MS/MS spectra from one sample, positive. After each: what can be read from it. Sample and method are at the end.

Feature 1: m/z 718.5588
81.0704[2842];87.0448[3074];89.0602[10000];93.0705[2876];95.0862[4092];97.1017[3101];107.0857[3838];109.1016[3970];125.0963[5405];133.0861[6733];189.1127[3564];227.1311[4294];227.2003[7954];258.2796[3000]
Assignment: By mass alone: 133.0861 C6H13O3+, 125.0963 C8H13O+, 109.1016 C8H13+, 107.0857 C8H11+, 97.1017 C7H13+, 95.0862 C7H11+, 93.0705 C7H9+, 89.0602 C4H9O2+, 81.0704 C6H9+. Commonly read as 133.0861 (polyethylene glycol unit), 89.0602 (polyethylene glycol unit), though other structures fit. tR 312 s.

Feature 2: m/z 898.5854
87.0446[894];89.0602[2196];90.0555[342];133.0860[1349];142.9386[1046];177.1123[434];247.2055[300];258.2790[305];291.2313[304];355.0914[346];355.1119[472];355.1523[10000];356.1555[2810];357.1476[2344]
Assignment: By mass alone: 133.0860 C6H13O3+, 89.0602 C4H9O2+, 87.0446 C4H7O2+. Commonly read as 89.0602 (polyethylene glycol unit), though other structures fit. tR 313 s.

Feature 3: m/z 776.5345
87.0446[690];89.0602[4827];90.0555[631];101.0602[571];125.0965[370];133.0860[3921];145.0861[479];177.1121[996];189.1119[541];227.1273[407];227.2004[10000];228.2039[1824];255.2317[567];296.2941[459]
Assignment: Tentative composition C37H78NO15+. tR 314 s.
Possible structures for C37H74O15 [M+NH4]+ (probability): 0.05 CCCCCCCCCCCC(=O)OCCOCCOCCOCCOCC(O)COCCOCCOCCOCCOCCOCCOCCO (in silico); 0.03 CCCCCCCCCCCC(=O)OCCOCCOCCOCCOCCOCCOCCOCC(O)COCCOCCOCCOCCO (in silico); 0.03 CCCCCCCCCCCC(=O)OCCOCCOCCOCCOCCOCCOCCOCCOCCOCCOCCOCC(O)CO (in silico); 0.89 none of these
Peak assignments: m/z 87.0446 C4H7O2+; m/z 89.0602 C4H9O2+; m/z 101.0602 C5H9O2+; m/z 133.0860 C6H13O3+; m/z 145.0861 C7H13O3+; m/z 177.1121 C8H17O4+; m/z 189.1119 C9H17O4+; m/z 227.1273 C12H19O4+; m/z 227.2004 C14H27O2+; m/z 255.2317 C16H31O2+; m/z 296.2941 C19H38NO+

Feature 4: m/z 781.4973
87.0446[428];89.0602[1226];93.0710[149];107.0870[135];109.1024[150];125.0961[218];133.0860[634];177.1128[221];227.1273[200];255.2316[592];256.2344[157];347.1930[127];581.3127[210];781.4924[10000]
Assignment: By mass alone: 133.0860 C6H13O3+, 125.0961 C8H13O+, 89.0602 C4H9O2+, 87.0446 C4H7O2+. Commonly read as 133.0860 (polyethylene glycol unit), 89.0602 (polyethylene glycol unit), though other structures fit. tR 315 s.

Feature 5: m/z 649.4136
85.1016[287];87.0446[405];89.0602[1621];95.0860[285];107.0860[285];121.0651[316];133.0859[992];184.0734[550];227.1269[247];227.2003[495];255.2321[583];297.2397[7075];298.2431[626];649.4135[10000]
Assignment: Tentative composition C31H62NaO12+. This ion alone may not settle the call. tR 316 s.
Peak assignments: m/z 85.1016 C6H13+; m/z 87.0446 C4H7O2+; m/z 89.0602 C4H9O2+; m/z 95.0860 C7H11+; m/z 107.0860 C8H11+; m/z 121.0651 C8H9O+; m/z 133.0859 C6H13O3+; m/z 227.2003 C14H27O2+; m/z 255.2321 C16H31O2+; m/z 297.2397 C16H34NaO3+; m/z 649.4135 C31H62NaO12+ (precursor)

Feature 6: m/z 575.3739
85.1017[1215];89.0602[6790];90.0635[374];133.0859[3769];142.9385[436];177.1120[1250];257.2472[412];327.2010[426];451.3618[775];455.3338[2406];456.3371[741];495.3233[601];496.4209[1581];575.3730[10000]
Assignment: By mass alone: 133.0859 C6H13O3+, 89.0602 C4H9O2+, 85.1017 C6H13+. Commonly read as 133.0859 (polyethylene glycol unit), 89.0602 (polyethylene glycol unit), though other structures fit. tR 325 s.

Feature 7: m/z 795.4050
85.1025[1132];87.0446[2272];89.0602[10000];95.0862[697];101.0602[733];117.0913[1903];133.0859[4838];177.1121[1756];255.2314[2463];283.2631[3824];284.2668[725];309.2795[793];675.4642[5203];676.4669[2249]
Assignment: By mass alone: 133.0859 C6H13O3+, 117.0913 C6H13O2+, 101.0602 C5H9O2+, 95.0862 C7H11+, 89.0602 C4H9O2+, 87.0446 C4H7O2+. Commonly read as 133.0859 (polyethylene glycol unit), 89.0602 (polyethylene glycol unit), though other structures fit. tR 332 s.

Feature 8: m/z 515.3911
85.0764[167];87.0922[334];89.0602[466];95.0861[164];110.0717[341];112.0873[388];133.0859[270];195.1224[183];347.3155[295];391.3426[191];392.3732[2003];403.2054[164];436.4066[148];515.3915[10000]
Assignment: The ion is C27H56NaO7+. This ion alone may not settle the call. tR 355 s.

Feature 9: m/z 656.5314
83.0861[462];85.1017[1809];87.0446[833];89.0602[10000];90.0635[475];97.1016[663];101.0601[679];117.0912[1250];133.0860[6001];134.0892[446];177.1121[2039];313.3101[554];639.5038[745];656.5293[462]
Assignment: Tentatively CCCCCCCCCCCCCCCCOCCOCCOCCOCCOCCOCCOCCOCCOCCO or a related isomer (C34H70O10, [M+NH4]+). Likely class: Organooxygen compounds. tR 360 s.
Possible structures for C34H70O10 [M+NH4]+ (probability): 0.46 CCCCCCCCCCCCCCCCOCCOCCOCCOCCOCCOCCOCCOCCOCCO; 0.54 none of these
Peak assignments: m/z 83.0861 C6H11+; m/z 85.1017 C6H13+; m/z 87.0446 C4H7O2+; m/z 97.1016 C7H13+; m/z 101.0601 C5H9O2+; m/z 117.0912 C6H13O2+; m/z 313.3101 C20H41O2+; m/z 639.5038 C34H71O10+ (NH3 lost); m/z 656.5293 C34H74NO10+ (precursor)

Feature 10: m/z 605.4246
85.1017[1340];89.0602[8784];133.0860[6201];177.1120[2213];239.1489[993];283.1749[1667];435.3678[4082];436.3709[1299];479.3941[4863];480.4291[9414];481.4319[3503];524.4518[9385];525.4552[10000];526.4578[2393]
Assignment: Tentative composition C32H61O10+. tR 364 s.

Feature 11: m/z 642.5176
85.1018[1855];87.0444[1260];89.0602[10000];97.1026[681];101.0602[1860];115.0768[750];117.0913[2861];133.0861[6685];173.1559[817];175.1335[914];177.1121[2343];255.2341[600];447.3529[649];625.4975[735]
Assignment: Tentative composition C33H72NO10+. Likely class: Organooxygen compounds. A better scan would help confirm this. tR 386 s.
Peak assignments: m/z 85.1018 C6H13+; m/z 87.0444 C4H7O2+; m/z 89.0602 C4H9O2+; m/z 101.0602 C5H9O2+; m/z 117.0913 C6H13O2+; m/z 133.0861 C6H13O3+; m/z 175.1335 C9H19O3+; m/z 177.1121 C8H17O4+

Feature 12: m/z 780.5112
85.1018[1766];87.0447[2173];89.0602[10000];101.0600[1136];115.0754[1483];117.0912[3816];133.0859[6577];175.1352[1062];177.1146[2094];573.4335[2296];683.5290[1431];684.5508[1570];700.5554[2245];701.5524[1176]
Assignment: Tentative composition C36H78NO14S+. tR 403 s.
Peak assignments: m/z 85.1018 C6H13+; m/z 87.0447 C4H7O2+; m/z 89.0602 C4H9O2+; m/z 101.0600 C5H9O2+; m/z 115.0754 C6H11O2+; m/z 117.0912 C6H13O2+; m/z 133.0859 C6H13O3+; m/z 175.1352 C12H17N+•; m/z 177.1146 C11H15NO+•; m/z 683.5290 C36H75O11+ (H3NO3S lost)

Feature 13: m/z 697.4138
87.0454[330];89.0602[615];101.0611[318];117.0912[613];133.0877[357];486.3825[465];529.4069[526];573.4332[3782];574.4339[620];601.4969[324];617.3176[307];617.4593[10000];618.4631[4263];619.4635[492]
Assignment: Precursor loses SO3 to 617.4593. By mass alone: 117.0912 C6H13O2+, 89.0602 C4H9O2+. tR 404 s.

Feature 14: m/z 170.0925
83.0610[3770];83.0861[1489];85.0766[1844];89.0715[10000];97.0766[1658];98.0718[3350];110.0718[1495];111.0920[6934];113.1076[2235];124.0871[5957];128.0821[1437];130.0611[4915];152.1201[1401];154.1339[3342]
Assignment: Ion C7H12N3O2+, likely [M+H]+ of C7H11N3O2; structure open. tR 434 s.
Peak assignments: m/z 83.0610 C4H7N2+ (C3H5NO2 lost); m/z 83.0861 C6H11+ (CHN3O2 lost); m/z 85.0766 C4H9N2+ (C3H3NO2 lost); m/z 89.0715 C3H9N2O+ (C4H3NO lost); m/z 97.0766 C5H9N2+ (C2H3NO2 lost); m/z 98.0718 C4H8N3+ (C3H4O2 lost); m/z 110.0718 C5H8N3+ (C2H4O2 lost); m/z 111.0920 C6H11N2+ (CHNO2 lost); m/z 124.0871 C6H10N3+ (CH2O2 lost); m/z 128.0821 C5H10N3O+ (C2H2O lost); m/z 130.0611 C4H8N3O2+ (C3H4 lost)

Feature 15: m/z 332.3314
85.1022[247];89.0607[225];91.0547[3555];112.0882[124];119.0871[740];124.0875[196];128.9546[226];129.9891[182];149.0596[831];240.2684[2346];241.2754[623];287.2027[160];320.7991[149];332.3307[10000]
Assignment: [M]+ of C23H42N; probably Benzyl-dimethyl-tetradecylammonium, CCCCCCCCCCCCCC[N+](C)(C)Cc1ccccc1 or a near isomer. Likely class: Benzene and substituted derivatives. A better scan would help confirm this. tR 447 s.
Possible structures for C23H42N [M]+ (probability): 0.90 Benzyl-dimethyl-tetradecylammonium, CCCCCCCCCCCCCC[N+](C)(C)Cc1ccccc1; 0.10 none of these
Peak assignments: m/z 85.1022 C6H13+; m/z 91.0547 C7H7+; m/z 240.2684 C16H34N+ (C7H8 lost); m/z 332.3307 C23H42N+ (precursor)

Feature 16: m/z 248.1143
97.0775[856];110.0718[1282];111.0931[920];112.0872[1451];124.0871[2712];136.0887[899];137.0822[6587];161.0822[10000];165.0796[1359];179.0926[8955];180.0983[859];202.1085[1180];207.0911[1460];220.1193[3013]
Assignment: Precursor loses CO to 220.1193, CH2O2 to 202.1085. Ranked ion formulas (unconfirmed): C11H14N5O2+ (64% of fragment height). Top candidate: [M+H]+ of C11H13N5O2. Assuming C11H14N5O2+: fragment formulas: 220.1193 C10H14N5O+, 202.1085 C10H12N5+, 179.0926 C8H11N4O+, 161.0822 C8H9N4+, 137.0822 C6H9N4+, 124.0871 C6H10N3+, 112.0872 C5H10N3+, 110.0718 C5H8N3+. tR 456 s.

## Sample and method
Species: Homo sapiens
Acquired on: Q Exactive
Preparation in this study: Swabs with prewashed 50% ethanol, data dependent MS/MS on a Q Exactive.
Extract: 50% ethanol swab
Material: skin or object surface swab
Study: MS Group 4 Person 4.1 through 4.4
